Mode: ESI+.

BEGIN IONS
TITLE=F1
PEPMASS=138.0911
138.0915 999 C8H12NO+ (precursor)
121.0652 110 C8H9O+ (NH3 lost)
111.8490 82
110.0601 141 C6H8NO+ (C2H4 lost)
96.9216 89
94.0652 424 C6H8N+ (C2H4O lost)
81.9684 79
64.9206 62
END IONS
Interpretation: Ion formula probably C8H12NO+. Retention time: 432 s. Energy setting: 40.

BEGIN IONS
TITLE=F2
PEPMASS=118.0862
118.0868 12 C5H12NO2+ (precursor)
72.0808 999 C4H10N+ (CH2O2 lost)
55.0546 99 C4H7+ (CH5NO2 lost)
END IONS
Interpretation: The ion is C5H12NO2+. Class: Carboxylic acids and derivatives. Retention time: 572 s. Energy setting: 40.

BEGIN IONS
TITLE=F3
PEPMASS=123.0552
123.0553 999 C6H7N2O+ (precursor)
105.0742 52
96.0444 29 C5H6NO+ (HCN lost)
80.0495 95 C5H6N+ (HNCO lost)
60.0646 9
57.0530 28
56.0496 13 C3H6N+ (C3HNO lost)
END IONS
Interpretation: [M+H]+ of C6H6N2O; a weak lead is Nicotinamide, NC(=O)c1cccnc1 or something close to it. Class: Pyridines and derivatives. Retention time: 468 s. Energy setting: 40.
Candidates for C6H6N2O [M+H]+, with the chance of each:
Nicotinamide, NC(=O)c1cccnc1: 44%
Isonicotinamide, NC(=O)c1ccncc1: 3%
none of these: 53%

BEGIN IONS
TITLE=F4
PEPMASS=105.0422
97.9183 199
64.0161 999 C2H3NNa+ (C2H3N lost)
62.0600 206
50.9765 142
50.9485 148
END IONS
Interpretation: Ion formula probably C4H6N2Na+. Retention time: 402 s. Energy setting: 40.

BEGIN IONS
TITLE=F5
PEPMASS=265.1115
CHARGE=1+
144.0478 240 C6H10NOS+ (C6H7N3 lost)
122.0713 999 C6H8N3+ (C6H9NOS lost)
81.0448 80 C4H5N2+ (C8H12N2OS lost)
END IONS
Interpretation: The ion is C12H17N4OS+. Class: Diazines. Retention time: 545 s. Energy setting: 40.

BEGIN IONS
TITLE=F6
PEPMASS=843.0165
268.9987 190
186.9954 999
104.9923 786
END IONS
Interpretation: Reads as salt cluster ion (C20H30O20Na11+). Retention time: 575 s. Energy setting: 40.

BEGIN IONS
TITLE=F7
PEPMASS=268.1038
250.8701 52
244.2799 46
146.1059 44
136.0619 999 C5H6N5+ (C5H8O4 lost)
59.0493 46 C3H7O+
END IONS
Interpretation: Likely formula C10H13N5O4 ([M+H]+, ion C10H14N5O4+). Retention time: 498 s. Energy setting: 40.
Candidates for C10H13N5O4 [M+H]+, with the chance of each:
Adenosine, Nc1ncnc2c1ncn2C1OC(CO)C(O)C1O: 30%
2-(hydroxymethyl)-5-(2-imino-1H-purin-9-yl)oxolane-3,4-diol, N=c1nc2c(c[nH]1)ncn2C1OC(CO)C(O)C1O: 5%
none of these: 65%

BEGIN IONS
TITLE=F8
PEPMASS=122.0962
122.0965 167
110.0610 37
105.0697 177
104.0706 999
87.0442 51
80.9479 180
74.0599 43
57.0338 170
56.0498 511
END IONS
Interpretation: The ion is C8H12N+. The spectrum may be mixed. Retention time: 414 s. Energy setting: 40.

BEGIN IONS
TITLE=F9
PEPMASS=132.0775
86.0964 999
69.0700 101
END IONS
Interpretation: Ion formula probably C4H10N3O2+. Some main peaks are unassigned, so the spectrum may be mixed. The spectrum may be mixed. Retention time: 476 s. Energy setting: 40.

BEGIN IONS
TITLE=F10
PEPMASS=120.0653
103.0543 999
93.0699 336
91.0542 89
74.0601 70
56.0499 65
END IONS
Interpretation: The ion is C4H10NO3+. The spectrum may be mixed. Retention time: 449 s. Energy setting: 40.

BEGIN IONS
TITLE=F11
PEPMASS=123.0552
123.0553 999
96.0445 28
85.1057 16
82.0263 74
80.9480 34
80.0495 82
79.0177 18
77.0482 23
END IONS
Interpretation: The ion is C6H7N2O+. The spectrum may be mixed. Retention time: 586 s. Energy setting: 40.

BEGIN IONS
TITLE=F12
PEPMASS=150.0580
132.1021 888
104.0530 999 C4H10NS+ (CH2O2 lost)
88.0756 591 C4H10NO+ (CH2OS lost)
70.0652 562 C4H8N+ (CH4O2S lost)
61.8946 427
57.0737 427
56.0499 806 C3H6N+ (C2H6O2S lost)
END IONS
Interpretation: [M+H]+ of C5H11NO2S, probably Methionine, CSCCC(N)C(=O)O. Class: Carboxylic acids and derivatives. Retention time: 428 s. Energy setting: 40.
Candidates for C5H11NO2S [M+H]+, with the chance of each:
Methionine, CSCCC(N)C(=O)O: 78%
none of these: 22%

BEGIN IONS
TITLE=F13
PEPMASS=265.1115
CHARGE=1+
144.0478 242 C6H10NOS+ (C6H7N3 lost)
122.0713 999 C6H8N3+ (C6H9NOS lost)
81.0448 71 C4H5N2+ (C8H12N2OS lost)
END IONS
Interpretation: The ion is C12H17N4OS+. Class: Diazines. Retention time: 521 s. Energy setting: 40.

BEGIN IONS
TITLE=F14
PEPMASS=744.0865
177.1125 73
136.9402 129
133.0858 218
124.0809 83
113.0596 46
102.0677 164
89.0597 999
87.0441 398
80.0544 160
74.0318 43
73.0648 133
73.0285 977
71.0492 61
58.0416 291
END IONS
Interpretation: By mass alone: 133.0858 C6H13O3+, 89.0597 C4H9O2+, 87.0441 C4H7O2+, 73.0648 C4H9O+, 73.0285 C3H5O2+, 71.0492 C4H7O+. Commonly read as 133.0858 (polyethylene glycol unit), 89.0597 (polyethylene glycol unit), though other structures fit. Formula: undetermined. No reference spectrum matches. Retention time: 542 s. Energy setting: 40.

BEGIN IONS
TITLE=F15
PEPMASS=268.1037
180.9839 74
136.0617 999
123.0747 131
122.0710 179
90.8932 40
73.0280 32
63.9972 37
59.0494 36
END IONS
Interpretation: Precursor loses C5H8O4 to 136.0617. By mass alone: 136.0617 C5H6N5+, 122.0710 C6H8N3+. Commonly read as 136.0617 (protonated adenine), though other structures fit. Formula: undetermined. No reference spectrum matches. The spectrum may be mixed. Retention time: 554 s. Energy setting: 40.

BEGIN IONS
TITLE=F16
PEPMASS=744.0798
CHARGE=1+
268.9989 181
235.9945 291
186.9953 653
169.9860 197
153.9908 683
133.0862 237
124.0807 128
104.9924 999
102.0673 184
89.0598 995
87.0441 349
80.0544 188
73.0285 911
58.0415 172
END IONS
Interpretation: By mass alone: 133.0862 C6H13O3+, 89.0598 C4H9O2+, 87.0441 C4H7O2+, 73.0285 C3H5O2+. Commonly read as 133.0862 (polyethylene glycol unit), 89.0598 (polyethylene glycol unit), though other structures fit. Formula: undetermined. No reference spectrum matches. Retention time: 578 s. Energy setting: 40.

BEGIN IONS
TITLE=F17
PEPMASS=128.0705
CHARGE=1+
112.0757 52
111.9435 22
103.8466 22
85.0398 30
84.0808 999 C5H10N+ (CO2 lost)
84.0444 602 C4H6NO+ (C2H4O lost)
75.9792 22
56.0496 23
END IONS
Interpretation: Ion formula probably C6H10NO2+. Retention time: 469 s. Energy setting: 40.

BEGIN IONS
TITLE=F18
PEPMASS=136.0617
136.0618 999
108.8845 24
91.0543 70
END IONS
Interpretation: Ion formula probably C5H6N5+. This scan alone may not settle the call. Retention time: 552 s. Energy setting: 40.

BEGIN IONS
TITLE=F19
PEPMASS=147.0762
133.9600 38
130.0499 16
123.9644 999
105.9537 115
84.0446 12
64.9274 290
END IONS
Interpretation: The ion is C5H11N2O3+. Some main peaks are unassigned, so the spectrum may be mixed. The spectrum may be mixed. Retention time: 459 s. Energy setting: 40.

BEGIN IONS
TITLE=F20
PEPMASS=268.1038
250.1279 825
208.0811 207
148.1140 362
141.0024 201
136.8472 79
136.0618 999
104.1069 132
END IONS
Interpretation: Ion formula probably C10H14N5O4+. Some main peaks are unassigned, so the spectrum may be mixed. Retention time: 451 s. Energy setting: 40.

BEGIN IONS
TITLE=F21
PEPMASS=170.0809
170.0816 65 C8H12NO3+ (precursor)
152.0706 999 C8H10NO2+ (H2O lost)
134.0601 370 C8H8NO+ (2 H2O lost)
129.0295 14
129.0217 81
128.0177 78
124.0757 33
111.0917 125
111.0107 22
110.0071 31
70.0652 45 C4H8N+ (C4H4O3 lost)
68.0499 12
END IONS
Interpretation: [M+H]+ of C8H11NO3; probably pyridoxine, Cc1ncc(CO)c(CO)c1O or a near isomer. Class: Pyridines and derivatives. The spectrum may be mixed. Retention time: 525 s. Energy setting: 40.
Candidates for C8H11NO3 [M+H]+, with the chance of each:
pyridoxine, Cc1ncc(CO)c(CO)c1O: 45%
none of these: 55%

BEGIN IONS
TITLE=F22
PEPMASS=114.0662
114.0662 999 C4H8N3O+ (precursor)
104.0810 14
86.0713 161 C3H8N3+ (CO lost)
79.0543 21
76.8743 11
72.0446 14 C3H6NO+ (CH2N2 lost)
71.0293 10
68.0495 27
62.0395 9
55.9883 10
END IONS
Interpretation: Tentatively Creatinine, CN1CC(=O)NC1=N (C4H7N3O, [M+H]+). Retention time: 559 s. Energy setting: 40.
Candidates, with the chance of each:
Creatinine, CN1CC(=O)NC1=N as [M+H]+: 62%
Creatine, CN(CC(=O)O)C(=N)N as [M+H-H2O]+: 3%
none of these: 35%

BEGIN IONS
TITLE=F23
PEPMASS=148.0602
144.1376 56
130.1035 126
102.0550 152 C4H8NO2+ (CH2O2 lost)
89.0405 785
87.0440 97 C4H7O2+ (CH3NO2 lost)
84.0443 264 C4H6NO+ (CH2O2 + H2O lost)
60.0811 999 C3H10N+ (C2O4 lost)
58.0651 68 C3H8N+ (C2H2O4 lost)
END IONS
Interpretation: [M+H]+ of C5H9NO4, probably glutamic acid, NC(CCC(=O)O)C(=O)O. Class: Carboxylic acids and derivatives. The spectrum may be mixed. Retention time: 451 s. Energy setting: 40.
Candidates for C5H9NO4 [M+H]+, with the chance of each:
glutamic acid, NC(CCC(=O)O)C(=O)O: 84%
none of these: 16%

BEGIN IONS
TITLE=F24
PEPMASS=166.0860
166.0860 34 C9H12NO2+ (precursor)
148.0476 34
143.0364 90
138.0305 27
124.0475 172
123.0438 53 C7H7O2+ (C2H5N lost)
120.0808 999 C8H10N+ (CH2O2 lost)
120.0527 78
120.0199 96
119.0192 41
103.0542 35
102.0092 33
96.0524 59
95.0490 34
END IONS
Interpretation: The ion is C9H12NO2+. The spectrum may be mixed. Retention time: 508 s. Energy setting: 40.
Candidates, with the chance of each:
Cinnamic acid, O=C(O)C=Cc1ccccc1 as [M+NH4]+: 29%
Phenylalanine, NC(Cc1ccccc1)C(=O)O as [M+H]+: 11%
none of these: 60%

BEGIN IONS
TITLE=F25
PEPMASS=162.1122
106.0862 999 C4H12NO2+ (C3H4O lost)
101.0598 949 C5H9O2+ (C2H7NO lost)
74.0599 133 C3H8NO+ (C4H8O2 lost)
58.0655 197 C3H8N+ (C4H8O3 lost)
END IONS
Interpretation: Ion formula probably C7H16NO3+. The spectrum may be mixed. Retention time: 412 s. Energy setting: 40.

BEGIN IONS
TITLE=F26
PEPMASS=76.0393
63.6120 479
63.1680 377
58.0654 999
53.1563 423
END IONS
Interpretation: Ion formula probably C2H6NO2+. This scan alone may not settle the call. Some main peaks are unassigned, so the spectrum may be mixed. Retention time: 435 s. Energy setting: 40.

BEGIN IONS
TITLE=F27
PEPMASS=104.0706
87.0441 49 C4H7O2+ (NH3 lost)
60.0811 999 C3H10N+ (CO2 lost)
59.0731 31
58.0654 99 C3H8N+ (CH2O2 lost)
END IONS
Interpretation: Likely formula C4H9NO2 ([M+H]+, ion C4H10NO2+). The spectrum may be mixed. Retention time: 459 s. Energy setting: 40.

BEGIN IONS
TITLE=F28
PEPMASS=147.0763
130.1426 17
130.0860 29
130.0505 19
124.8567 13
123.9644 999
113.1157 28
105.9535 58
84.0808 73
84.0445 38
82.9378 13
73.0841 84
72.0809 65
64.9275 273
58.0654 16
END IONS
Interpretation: The ion is C5H11N2O3+. Some main peaks are unassigned, so the spectrum may be mixed. The spectrum may be mixed. Retention time: 530 s. Energy setting: 40.

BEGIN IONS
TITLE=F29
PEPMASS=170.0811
152.0705 803 C8H10NO2+ (H2O lost)
152.0063 82
134.0601 313 C8H8NO+ (2 H2O lost)
111.0916 999
70.0652 325 C4H8N+ (C4H4O3 lost)
68.0494 188 C4H6N+ (C4H6O3 lost)
62.0079 69
51.9377 61
END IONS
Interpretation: The ion is C8H12NO3+. Class: Pyridines and derivatives. The spectrum may be mixed. Retention time: 554 s. Energy setting: 40.

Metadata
Species: Mus musculus
Instrument: Thermo Q Exactive Plus Orbitrap
Study design: Bone marrow-derived macrophages from wild-type and ApoE-knockout mice were profiled by HILIC LC-MS metabolomics to test how ApoE affects mitochondrial and central carbon metabolism. Wild-type cells were also stimulated with IL-4.
Preparation in this study: BMDMs extracted with cold 80:20 methanol/water; HILIC XBridge Amide column, pH 9 ammonium acetate/hydroxide and acetonitrile gradient; Q Exactive, positive/negative polarity switching, data-dependent MS2.
Genotype: ApoE knockout
Treatment: untreated
Material: bone marrow-derived macrophages
This injection: chromatography: HILIC; XBridge Amide (100 x 4.6mm, 3.5um)
Project: Apolipoprotein E suppresses hyperlipidemia-driven hematopoiesis & inflammation by controlling mitochondrial metabolism
